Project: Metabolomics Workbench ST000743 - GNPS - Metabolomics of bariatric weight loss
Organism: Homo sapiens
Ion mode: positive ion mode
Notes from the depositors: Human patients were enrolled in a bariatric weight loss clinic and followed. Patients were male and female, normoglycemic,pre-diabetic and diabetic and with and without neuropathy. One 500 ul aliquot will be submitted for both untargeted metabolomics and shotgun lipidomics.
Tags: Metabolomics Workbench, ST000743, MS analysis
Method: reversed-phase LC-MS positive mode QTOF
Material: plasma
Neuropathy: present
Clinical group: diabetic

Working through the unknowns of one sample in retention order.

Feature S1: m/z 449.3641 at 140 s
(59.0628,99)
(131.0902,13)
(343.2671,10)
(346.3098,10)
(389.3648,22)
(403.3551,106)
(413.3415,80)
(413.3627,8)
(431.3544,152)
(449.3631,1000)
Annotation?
Tentative composition C28H49O4+. This ion alone may not settle the call.
Annotated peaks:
- 403.3551 = C27H47O2+ loss of CH2O2
- 413.3415 = C28H45O2+ loss of 2 H2O
- 431.3544 = C28H47O3+ loss of H2O
- 449.3631 = precursor

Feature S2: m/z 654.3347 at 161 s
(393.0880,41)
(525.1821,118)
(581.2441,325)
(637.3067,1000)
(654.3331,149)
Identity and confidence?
[M+NH4]+ of C33H50O8P2; best candidate, uncertain: CC(C)(C)c1ccc(OP2(=O)OCC3(CO2)COP(=O)(Oc2ccc(C(C)(C)C)cc2C(C)(C)C)OC3)c(C(C)(C)C)c1.
Structure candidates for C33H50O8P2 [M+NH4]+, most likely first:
- 0.63 CC(C)(C)c1ccc(OP2(=O)OCC3(CO2)COP(=O)(Oc2ccc(C(C)(C)C)cc2C(C)(C)C)OC3)c(C(C)(C)C)c1
- 0.37 none of these
Annotated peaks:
- 393.0880 = C15H23O8P2+
- 525.1821 = C25H35O8P2+
- 581.2441 = C29H43O8P2+ loss of C4H11N
- 637.3067 = C33H51O8P2+ loss of NH3
- 654.3331 = precursor

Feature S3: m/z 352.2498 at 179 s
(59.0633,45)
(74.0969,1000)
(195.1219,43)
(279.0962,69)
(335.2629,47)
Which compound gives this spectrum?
Ion formula C20H34NO4+; adduct and structure open. This scan alone may not settle the call.
Annotated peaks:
- 74.0969 = C4H12N+

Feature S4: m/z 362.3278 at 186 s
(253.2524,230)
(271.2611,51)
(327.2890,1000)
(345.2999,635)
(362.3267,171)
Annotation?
Probably MG 17:0, C20H40O4, as [M+NH4]+.
Annotated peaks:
- 253.2524 = C17H33O+
- 327.2890 = C20H39O3+ loss of H2O + NH3
- 345.2999 = C20H41O4+ loss of NH3
- 362.3267 = precursor

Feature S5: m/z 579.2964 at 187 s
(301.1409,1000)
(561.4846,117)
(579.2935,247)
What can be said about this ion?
Tentative composition C32H44NaO8+. This scan alone may not settle the call.
Annotated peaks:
- 301.1409 = C16H22NaO4+
- 579.2935 = precursor

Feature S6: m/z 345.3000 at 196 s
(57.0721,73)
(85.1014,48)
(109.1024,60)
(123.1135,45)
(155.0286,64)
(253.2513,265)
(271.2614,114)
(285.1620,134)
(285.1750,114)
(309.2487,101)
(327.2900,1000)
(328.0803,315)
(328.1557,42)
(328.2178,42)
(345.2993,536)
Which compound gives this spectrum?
A weak lead: MG 17:0, C20H40O4, [M+H]+. This scan alone may not settle the call.
Annotated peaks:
- 85.1014 = C6H13+
- 253.2513 = C17H33O+ loss of C3H8O3
- 327.2900 = C20H39O3+ loss of H2O
- 345.2993 = precursor

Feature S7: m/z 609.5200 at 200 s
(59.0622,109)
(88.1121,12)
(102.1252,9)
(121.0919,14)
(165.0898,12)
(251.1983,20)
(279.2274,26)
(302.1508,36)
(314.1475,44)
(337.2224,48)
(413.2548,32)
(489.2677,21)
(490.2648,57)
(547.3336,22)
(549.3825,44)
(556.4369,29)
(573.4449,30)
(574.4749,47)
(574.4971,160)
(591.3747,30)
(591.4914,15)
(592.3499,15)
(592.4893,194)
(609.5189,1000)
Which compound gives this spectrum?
Tentative composition C36H69N2O5+.

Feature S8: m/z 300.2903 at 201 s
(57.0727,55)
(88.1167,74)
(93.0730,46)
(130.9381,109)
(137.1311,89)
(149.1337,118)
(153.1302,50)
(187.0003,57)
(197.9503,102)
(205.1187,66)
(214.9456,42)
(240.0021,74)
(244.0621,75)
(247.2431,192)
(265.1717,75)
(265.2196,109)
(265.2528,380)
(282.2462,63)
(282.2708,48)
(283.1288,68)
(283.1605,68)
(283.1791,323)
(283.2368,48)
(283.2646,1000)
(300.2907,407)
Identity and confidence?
Ion formula C18H38NO2+; adduct and structure open. This scan alone may not settle the call.
Annotated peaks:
- 247.2431 = C18H31+ loss of 2 H2O + NH3
- 265.2528 = C18H33O+ loss of H2O + NH3
- 283.2646 = C18H35O2+ loss of NH3
- 300.2907 = precursor

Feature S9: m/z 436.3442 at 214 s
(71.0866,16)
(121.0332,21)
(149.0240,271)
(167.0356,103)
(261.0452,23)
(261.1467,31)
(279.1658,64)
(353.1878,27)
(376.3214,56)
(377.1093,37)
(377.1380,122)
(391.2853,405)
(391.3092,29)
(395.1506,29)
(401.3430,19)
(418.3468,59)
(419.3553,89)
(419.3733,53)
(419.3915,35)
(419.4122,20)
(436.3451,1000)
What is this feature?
[M+NH4]+ of C26H42O4; a weak lead is Diisononyl phthalate, CC(C)CCCCCCOC(=O)c1ccccc1C(=O)OCCCCCCC(C)C or something close to it. This scan alone may not settle the call.
Structure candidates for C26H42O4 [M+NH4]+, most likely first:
- 0.59 Diisononyl phthalate, CC(C)CCCCCCOC(=O)c1ccccc1C(=O)OCCCCCCC(C)C
- 0.04 Bis(3,5,5-trimethylhexyl) phthalate, CC(CCOC(=O)c1ccccc1C(=O)OCCC(C)CC(C)(C)C)CC(C)(C)C
- 0.37 none of these
Annotated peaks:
- 149.0240 = C8H5O3+
- 376.3214 = C24H42NO2+ loss of C2H4O2
- 391.2853 = C24H39O4+ loss of C2H7N
- 436.3451 = precursor

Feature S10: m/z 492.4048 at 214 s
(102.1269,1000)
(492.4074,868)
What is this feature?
Tentative composition C30H54NO4+.

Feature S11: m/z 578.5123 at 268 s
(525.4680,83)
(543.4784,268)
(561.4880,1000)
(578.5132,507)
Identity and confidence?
C36H68NO4+; most likely C36H64O4 as [M+NH4]+. No structure assigned. Class: Fatty Acyls.
Structure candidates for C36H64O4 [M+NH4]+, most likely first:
- 0.30 CCCCCCC1C=CC(CCCCCCCC(=O)O)C(C=CCCCCCCCC(=O)O)C1CCCCCC
- 0.13 CCCCCC=CCC1C(CCCCCC)C=CC(CCCCCCCC(=O)O)C1CCCCCCCC(=O)O
- 0.09 CCCCCC1C=CC(CCCCCCCCC(=O)O)C(C=CCCCCCCCCC(=O)O)C1CCCCC
- 0.48 none of these
Annotated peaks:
- 525.4680 = C36H61O2+ loss of 2 H2O + NH3
- 543.4784 = C36H63O3+ loss of H2O + NH3
- 561.4880 = C36H65O4+ loss of NH3
- 578.5132 = precursor

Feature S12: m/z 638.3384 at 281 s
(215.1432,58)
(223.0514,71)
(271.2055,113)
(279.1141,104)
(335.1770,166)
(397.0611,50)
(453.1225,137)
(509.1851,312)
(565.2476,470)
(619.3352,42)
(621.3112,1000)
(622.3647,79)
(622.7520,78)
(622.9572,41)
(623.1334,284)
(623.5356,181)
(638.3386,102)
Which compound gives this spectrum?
Tentative composition C33H54NO7P2+.
Structure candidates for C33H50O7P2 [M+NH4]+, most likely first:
- 0.39 CC(C)(C)c1ccc(OP2OCC3(CO2)COP(=O)(Oc2ccc(C(C)(C)C)cc2C(C)(C)C)OC3)c(C(C)(C)C)c1
- 0.61 none of these
Annotated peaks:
- 215.1432 = C15H19O+
- 223.0514 = C11H12O3P+
- 271.2055 = C19H27O+
- 279.1141 = C15H20O3P+
- 335.1770 = C19H28O3P+
- 397.0611 = C17H19O7P2+
- 453.1225 = C21H27O7P2+
- 509.1851 = C25H35O7P2+
- 565.2476 = C29H43O7P2+ loss of C4H11N
- 621.3112 = C33H51O7P2+ loss of NH3
- 638.3386 = precursor

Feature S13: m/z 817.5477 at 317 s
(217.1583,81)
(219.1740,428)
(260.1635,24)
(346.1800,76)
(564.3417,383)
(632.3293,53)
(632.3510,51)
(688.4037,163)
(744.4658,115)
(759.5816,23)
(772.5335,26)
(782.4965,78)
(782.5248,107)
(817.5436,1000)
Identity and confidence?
C48H73N4O7+; most likely C48H69N3O7 as [M+NH4]+. No structure assigned. Class: Benzene and substituted derivatives.
Structure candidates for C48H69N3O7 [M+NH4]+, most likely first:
- 0.12 CC(C)(C)c1cc(Cn2c(=O)n(Cc3cc(C(C)(C)C)c(O)c(C(C)(C)C)c3)c(=O)n(C(O)c3cc(C(C)(C)C)c(O)c(C(C)(C)C)c3)c2=O)cc(C(C)(C)C)c1O (in silico)
- 0.04 CC(C)(C)c1cc(Cn2c(=O)n(Cc3cc(C(C)(C)C)c(O)c(C(C)(C)C)c3)c(=O)n(Cc3cc(C(C)(C)C)c(O)c(C(C)(C)CO)c3)c2=O)cc(C(C)(C)C)c1O (in silico)
- 0.84 none of these
Annotated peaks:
- 217.1583 = C15H21O+
- 219.1740 = C15H23O+
- 260.1635 = C16H22NO2+
- 346.1800 = C23H24NO2+
- 564.3417 = C33H46N3O5+
- 632.3293 = C36H46N3O7+
- 817.5436 = precursor

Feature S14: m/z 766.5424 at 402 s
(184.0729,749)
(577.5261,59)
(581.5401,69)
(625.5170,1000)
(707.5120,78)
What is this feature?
Ion formula C43H77NO8P+; adduct and structure open.

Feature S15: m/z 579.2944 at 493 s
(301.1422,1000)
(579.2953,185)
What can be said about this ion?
Tentative composition C32H44NaO8+. This scan alone may not settle the call.

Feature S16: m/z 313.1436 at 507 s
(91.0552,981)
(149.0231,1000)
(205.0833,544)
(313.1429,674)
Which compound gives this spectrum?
Likely Benzyl butyl phthalate, CCCCOC(=O)c1ccccc1C(=O)OCc1ccccc1 or a close isomer (C19H20O4, [M+H]+). Class: Benzene and substituted derivatives.
Structure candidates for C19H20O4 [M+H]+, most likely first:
- 0.45 Benzyl butyl phthalate, CCCCOC(=O)c1ccccc1C(=O)OCc1ccccc1
- 0.55 none of these
Annotated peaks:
- 91.0552 = C7H7+
- 149.0231 = C8H5O3+
- 313.1429 = precursor

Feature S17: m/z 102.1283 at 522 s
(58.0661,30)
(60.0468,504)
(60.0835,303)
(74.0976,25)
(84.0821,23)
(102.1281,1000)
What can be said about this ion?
Tentative composition C6H16N+.

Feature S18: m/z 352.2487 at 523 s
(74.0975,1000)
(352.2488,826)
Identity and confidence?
Ion formula C20H34NO4+; adduct and structure open. This scan alone may not settle the call.

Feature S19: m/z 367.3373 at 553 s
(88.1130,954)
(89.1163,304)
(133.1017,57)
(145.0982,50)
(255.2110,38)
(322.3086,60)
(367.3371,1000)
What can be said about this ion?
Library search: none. Formula: undetermined. Fragments with one fitting formula: 133.1017 C10H13+, 88.1130 C5H14N+.
